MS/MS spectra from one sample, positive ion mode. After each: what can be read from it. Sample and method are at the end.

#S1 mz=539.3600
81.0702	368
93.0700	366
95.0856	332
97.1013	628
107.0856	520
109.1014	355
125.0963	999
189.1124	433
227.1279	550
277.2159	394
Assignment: Ion formula probably C30H51O8+. RT 3.3 min.
Annotated peaks: 277.2159 C18H29O2+; 227.1279 C12H19O4+; 189.1124 C9H17O4+; 125.0963 C8H13O+; 109.1014 C8H13+; 107.0856 C8H11+; 97.1013 C7H13+; 95.0856 C7H11+; 93.0700 C7H9+; 81.0702 C6H9+

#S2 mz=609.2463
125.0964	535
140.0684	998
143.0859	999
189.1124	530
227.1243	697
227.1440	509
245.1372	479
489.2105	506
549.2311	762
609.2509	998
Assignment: Ion formula probably C28H42NaO13+. RT 3.3 min.
Annotated peaks: 609.2509 C28H42NaO13+ (precursor); 549.2311 C26H38NaO11+ loss of C2H4O2; 227.1440 C16H19O+; 227.1243 C10H20NaO4+; 189.1124 C9H17O4+; 143.0859 C11H11+; 125.0964 C8H13O+

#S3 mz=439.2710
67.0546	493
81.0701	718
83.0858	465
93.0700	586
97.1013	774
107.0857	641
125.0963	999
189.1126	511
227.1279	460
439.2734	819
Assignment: Ion formula probably C24H39O7+. RT 3.4 min.
Annotated peaks: 439.2734 C24H39O7+ (precursor); 227.1279 C12H19O4+; 189.1126 C9H17O4+; 125.0963 C8H13O+; 107.0857 C8H11+; 97.1013 C7H13+; 93.0700 C7H9+; 83.0858 C6H11+; 81.0701 C6H9+; 67.0546 C5H7+

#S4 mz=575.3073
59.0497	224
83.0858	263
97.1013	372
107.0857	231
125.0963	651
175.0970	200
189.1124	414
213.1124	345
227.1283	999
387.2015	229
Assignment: Ion formula probably C28H47O12+. RT 3.4 min.
Annotated peaks: 387.2015 C19H31O8+ loss of C9H16O4; 227.1283 C12H19O4+; 213.1124 C11H17O4+; 189.1124 C9H17O4+; 175.0970 C8H15O4+; 125.0963 C8H13O+; 107.0857 C8H11+; 97.1013 C7H13+; 83.0858 C6H11+; 59.0497 C3H7O+

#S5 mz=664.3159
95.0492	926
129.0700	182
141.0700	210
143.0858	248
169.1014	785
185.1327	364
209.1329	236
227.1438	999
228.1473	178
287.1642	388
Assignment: Likely formula C30H46O15 ([M+NH4]+, ion C30H50NO15+). This scan alone may not settle the call. RT 3.3 min.
Annotated peaks: 287.1642 C18H23O3+; 227.1438 C16H19O+; 209.1329 C16H17+; 185.1327 C14H17+; 169.1014 C13H13+; 143.0858 C11H11+; 141.0700 C11H9+; 129.0700 C10H9+; 95.0492 C6H7O+

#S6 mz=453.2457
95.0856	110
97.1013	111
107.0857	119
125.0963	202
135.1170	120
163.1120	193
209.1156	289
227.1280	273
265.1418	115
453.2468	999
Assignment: The ion at 227.1280 would be the monomer if this is a proton-bound dimer. By mass alone: 135.1170 C10H15+, 107.0857 C8H11+, 97.1013 C7H13+, 95.0856 C7H11+. Formula candidates: C22H38NaO8+ 0.15. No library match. RT 3.3 min.

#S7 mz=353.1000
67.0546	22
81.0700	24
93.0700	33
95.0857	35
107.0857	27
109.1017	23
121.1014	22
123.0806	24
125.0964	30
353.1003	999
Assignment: Ion formula probably C18H18NaO6+. This scan alone may not settle the call. RT 3.3 min.
Annotated peaks: 353.1003 C18H18NaO6+ (precursor); 125.0964 C8H13O+; 121.1014 C9H13+; 109.1017 C8H13+; 107.0857 C8H11+; 95.0857 C7H11+; 93.0700 C7H9+; 81.0700 C6H9+; 67.0546 C5H7+

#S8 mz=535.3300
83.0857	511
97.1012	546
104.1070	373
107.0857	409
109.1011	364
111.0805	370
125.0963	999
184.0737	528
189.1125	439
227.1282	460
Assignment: By mass alone: 109.1011 C8H13+, 107.0857 C8H11+, 104.1070 C5H14NO+, 97.1012 C7H13+, 83.0857 C6H11+. Often a marker: 104.1070 (choline); isomers are possible. No formula scored well. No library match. RT 3.3 min.

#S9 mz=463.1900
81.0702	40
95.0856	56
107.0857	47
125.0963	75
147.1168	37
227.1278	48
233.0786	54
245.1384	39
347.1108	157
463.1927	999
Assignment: By mass alone: 147.1168 C11H15+, 107.0857 C8H11+, 95.0856 C7H11+, 81.0702 C6H9+. Formula candidates: C19H31N2O11+ 0.15. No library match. RT 3.3 min.

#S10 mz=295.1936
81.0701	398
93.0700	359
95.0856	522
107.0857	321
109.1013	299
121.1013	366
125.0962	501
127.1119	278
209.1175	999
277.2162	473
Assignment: By mass alone: 121.1013 C9H13+, 109.1013 C8H13+, 107.0857 C8H11+, 95.0856 C7H11+, 93.0700 C7H9+, 81.0701 C6H9+. No formula scored well. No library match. RT 3.4 min.

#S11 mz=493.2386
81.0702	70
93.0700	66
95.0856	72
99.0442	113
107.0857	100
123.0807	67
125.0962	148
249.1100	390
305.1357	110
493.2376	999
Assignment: Likely formula C24H38O9 ([M+Na]+, ion C24H38NaO9+). RT 3.3 min.
Annotated peaks: 493.2376 C24H38NaO9+ (precursor); 305.1357 C15H22NaO5+ loss of C9H16O4; 249.1100 C12H18NaO4+; 125.0962 C8H13O+; 107.0857 C8H11+; 99.0442 C5H7O2+; 95.0856 C7H11+; 93.0700 C7H9+; 81.0702 C6H9+

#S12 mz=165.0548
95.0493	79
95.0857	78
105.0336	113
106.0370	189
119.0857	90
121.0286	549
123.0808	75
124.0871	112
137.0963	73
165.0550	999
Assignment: Ion formula probably C9H9O3+. RT 3.3 min.
Annotated peaks: 165.0550 C9H9O3+ (precursor); 121.0286 C7H5O2+ loss of C2H4O; 105.0336 C7H5O+ loss of C2H4O2; 95.0493 C6H7O+ loss of C3H2O2

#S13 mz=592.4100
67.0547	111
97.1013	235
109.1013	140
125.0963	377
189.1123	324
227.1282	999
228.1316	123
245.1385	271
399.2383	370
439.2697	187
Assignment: By mass alone: 109.1013 C8H13+, 97.1013 C7H13+, 67.0547 C5H7+. No formula scored well. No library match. RT 3.4 min.

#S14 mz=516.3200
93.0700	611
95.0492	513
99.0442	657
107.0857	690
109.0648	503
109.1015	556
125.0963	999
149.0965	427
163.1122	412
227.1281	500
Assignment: Ion formula probably C26H46NO9+. RT 3.3 min.
Candidates for C26H42O9 [M+NH4]+, with the chance of each: Pseudomonic acid D, CC(=CC(=O)OCCCCC=CCCC(=O)O)CC1OCC(CC2OC2C(C)C(C)O)C(O)C1O 0.43; other 0.57
Annotated peaks: 227.1281 C12H19O4+; 163.1122 C11H15O+; 149.0965 C10H13O+; 125.0963 C8H13O+; 109.1015 C8H13+; 109.0648 C7H9O+; 107.0857 C8H11+; 99.0442 C5H7O2+; 95.0492 C6H7O+; 93.0700 C7H9+

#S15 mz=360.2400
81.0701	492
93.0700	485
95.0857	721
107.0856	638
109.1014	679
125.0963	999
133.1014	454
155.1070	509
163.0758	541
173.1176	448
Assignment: Likely formula C18H30O6 ([M+NH4]+, ion C18H34NO6+). This scan alone may not settle the call. RT 3.3 min.
Annotated peaks: 173.1176 C9H17O3+ loss of C9H17NO3; 163.0758 C10H11O2+ loss of C8H23NO4; 155.1070 C9H15O2+; 133.1014 C10H13+; 125.0963 C8H13O+; 109.1014 C8H13+; 107.0856 C8H11+; 95.0857 C7H11+; 93.0700 C7H9+; 81.0701 C6H9+

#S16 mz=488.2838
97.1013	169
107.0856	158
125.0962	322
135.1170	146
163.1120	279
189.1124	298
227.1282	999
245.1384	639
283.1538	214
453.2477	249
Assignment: Losses from the precursor: H2O + NH3 to 453.2477. By mass alone: 135.1170 C10H15+, 107.0856 C8H11+, 97.1013 C7H13+. Formula candidates: C24H42NO9+ 0.22. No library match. RT 3.3 min.

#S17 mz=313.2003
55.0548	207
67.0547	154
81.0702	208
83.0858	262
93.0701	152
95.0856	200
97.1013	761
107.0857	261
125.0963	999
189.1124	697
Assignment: Ion formula probably C17H29O5+. RT 3.3 min.
Annotated peaks: 189.1124 C9H17O4+ loss of C8H12O; 125.0963 C8H13O+ loss of C9H16O4; 107.0857 C8H11+; 97.1013 C7H13+; 95.0856 C7H11+; 93.0701 C7H9+; 83.0858 C6H11+; 81.0702 C6H9+; 67.0547 C5H7+; 55.0548 C4H7+

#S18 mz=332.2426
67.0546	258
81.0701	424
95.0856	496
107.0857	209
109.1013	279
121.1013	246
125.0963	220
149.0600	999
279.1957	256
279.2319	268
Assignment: Ion formula probably C17H34NO5+. This ion alone may not settle the call. RT 3.3 min.
Annotated peaks: 279.1957 C17H27O3+ loss of 2 H2O + NH3; 149.0600 C9H9O2+ loss of C8H25NO3; 125.0963 C8H13O+; 121.1013 C9H13+; 109.1013 C8H13+; 107.0857 C8H11+; 95.0856 C7H11+; 81.0701 C6H9+; 67.0546 C5H7+

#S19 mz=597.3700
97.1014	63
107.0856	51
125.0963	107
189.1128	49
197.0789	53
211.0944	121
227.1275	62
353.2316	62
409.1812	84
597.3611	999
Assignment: By mass alone: 107.0856 C8H11+, 97.1014 C7H13+. No formula scored well. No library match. RT 3.4 min.

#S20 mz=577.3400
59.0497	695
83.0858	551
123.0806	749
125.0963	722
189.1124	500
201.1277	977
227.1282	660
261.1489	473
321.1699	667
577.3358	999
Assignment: By mass alone: 83.0858 C6H11+, 59.0497 C3H7O+. Formula candidates: C32H49O9+ 0.15. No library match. RT 3.3 min.

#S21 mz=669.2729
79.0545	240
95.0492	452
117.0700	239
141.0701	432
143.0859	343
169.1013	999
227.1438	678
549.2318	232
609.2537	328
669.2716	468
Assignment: Losses from the precursor: C2H4O2 to 609.2537. By mass alone: 169.1013 C13H13+, 143.0859 C11H11+, 141.0701 C11H9+, 117.0700 C9H9+, 79.0545 C6H7+. Formula candidates: C32H45O15+ 0.20; C27H45N2O17+ 0.12. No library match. RT 3.3 min.

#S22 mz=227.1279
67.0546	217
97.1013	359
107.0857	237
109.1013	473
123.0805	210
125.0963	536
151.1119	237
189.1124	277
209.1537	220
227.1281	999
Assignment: Likely formula C12H18O4 ([M+H]+, ion C12H19O4+). RT 3.3 min.
Annotated peaks: 227.1281 C12H19O4+ (precursor); 189.1124 C9H17O4+ loss of C3H2; 151.1119 C10H15O+ loss of C2H4O3; 125.0963 C8H13O+ loss of C4H6O3; 109.1013 C8H13+ loss of C4H6O4; 107.0857 C8H11+ loss of C4H8O4; 97.1013 C7H13+ loss of C5H6O4; 67.0546 C5H7+ loss of C7H12O4

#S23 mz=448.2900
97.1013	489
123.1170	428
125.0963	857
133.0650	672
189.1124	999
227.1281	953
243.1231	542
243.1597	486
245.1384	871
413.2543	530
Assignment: Ion formula probably C22H42NO8+. RT 3.3 min.
Annotated peaks: 413.2543 C22H37O7+ loss of H2O + NH3; 245.1384 C12H21O5+; 243.1597 C13H23O4+; 243.1231 C12H19O5+; 227.1281 C12H19O4+; 189.1124 C9H17O4+; 133.0650 C9H9O+; 125.0963 C8H13O+; 123.1170 C9H15+; 97.1013 C7H13+

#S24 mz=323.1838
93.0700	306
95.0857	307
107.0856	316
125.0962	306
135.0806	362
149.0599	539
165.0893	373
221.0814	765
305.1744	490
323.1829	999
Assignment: Losses from the precursor: H2O to 305.1744. Formula candidates: C18H27O5+ 0.62. The first would be C18H26O5 as [M+H]+. Assuming C18H27O5+: fragments: 305.1744 C18H25O4+, 221.0814 C12H13O4+, 149.0599 C9H9O2+, 135.0806 C9H11O+, 125.0962 C8H13O+, 107.0856 C8H11+, 95.0857 C7H11+, 93.0700 C7H9+. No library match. RT 3.4 min.

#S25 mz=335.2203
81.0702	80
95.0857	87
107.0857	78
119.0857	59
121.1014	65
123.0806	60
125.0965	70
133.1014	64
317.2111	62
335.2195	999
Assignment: Ion formula probably C18H32NaO4+. RT 3.4 min.
Annotated peaks: 335.2195 C18H32NaO4+ (precursor); 317.2111 C18H30NaO3+ loss of H2O; 133.1014 C10H13+; 125.0965 C8H13O+; 121.1014 C9H13+; 119.0857 C9H11+; 107.0857 C8H11+; 95.0857 C7H11+; 81.0702 C6H9+

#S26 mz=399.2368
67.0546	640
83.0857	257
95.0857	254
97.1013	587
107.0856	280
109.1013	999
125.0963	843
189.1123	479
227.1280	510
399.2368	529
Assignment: Ion formula probably C21H35O7+. This scan alone may not settle the call. RT 3.4 min.
Annotated peaks: 399.2368 C21H35O7+ (precursor); 227.1280 C12H19O4+ loss of C9H16O3; 189.1123 C9H17O4+; 125.0963 C8H13O+; 109.1013 C8H13+; 107.0856 C8H11+; 97.1013 C7H13+; 95.0857 C7H11+; 83.0857 C6H11+; 67.0546 C5H7+

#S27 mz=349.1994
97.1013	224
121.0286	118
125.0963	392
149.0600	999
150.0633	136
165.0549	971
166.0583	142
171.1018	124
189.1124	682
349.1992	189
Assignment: Ion formula probably C20H29O5+. This scan alone may not settle the call. RT 3.3 min.
Annotated peaks: 349.1992 C20H29O5+ (precursor); 189.1124 C9H17O4+ loss of C11H12O; 171.1018 C9H15O3+ loss of C11H14O2; 165.0549 C9H9O3+ loss of C11H20O2; 149.0600 C9H9O2+; 125.0963 C8H13O+; 121.0286 C7H5O2+; 97.1013 C7H13+

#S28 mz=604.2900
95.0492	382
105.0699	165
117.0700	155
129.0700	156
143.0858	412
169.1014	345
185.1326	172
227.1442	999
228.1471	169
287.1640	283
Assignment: By mass alone: 169.1014 C13H13+, 143.0858 C11H11+, 129.0700 C10H9+, 117.0700 C9H9+, 105.0699 C8H9+. Formula candidates: C35H42NO8+ 0.13. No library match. RT 3.3 min.

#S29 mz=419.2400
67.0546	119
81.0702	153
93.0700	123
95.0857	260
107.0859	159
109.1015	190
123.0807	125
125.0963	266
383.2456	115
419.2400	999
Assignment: Likely formula C22H36O6 ([M+Na]+, ion C22H36NaO6+). This scan alone may not settle the call. RT 3.4 min.
Annotated peaks: 419.2400 C22H36NaO6+ (precursor); 383.2456 C21H35O6+ loss of CHNa; 125.0963 C8H13O+; 109.1015 C8H13+; 107.0859 C8H11+; 95.0857 C7H11+; 93.0700 C7H9+; 81.0702 C6H9+; 67.0546 C5H7+

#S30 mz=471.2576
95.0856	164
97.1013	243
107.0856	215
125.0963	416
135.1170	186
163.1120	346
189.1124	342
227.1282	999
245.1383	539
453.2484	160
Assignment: Likely formula C24H38O9 ([M+H]+, ion C24H39O9+). RT 3.3 min.
Annotated peaks: 453.2484 C24H37O8+ loss of H2O; 245.1383 C12H21O5+; 227.1282 C12H19O4+; 189.1124 C9H17O4+; 163.1120 C11H15O+; 135.1170 C10H15+; 125.0963 C8H13O+; 107.0856 C8H11+; 97.1013 C7H13+; 95.0856 C7H11+

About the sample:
Sample origin: Homo sapiens
Mass spectrometer: Q Exactive
Extract: ethanol-water (9:1)
Time: day 4
Method: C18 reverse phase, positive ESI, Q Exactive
Material: arm skin swab
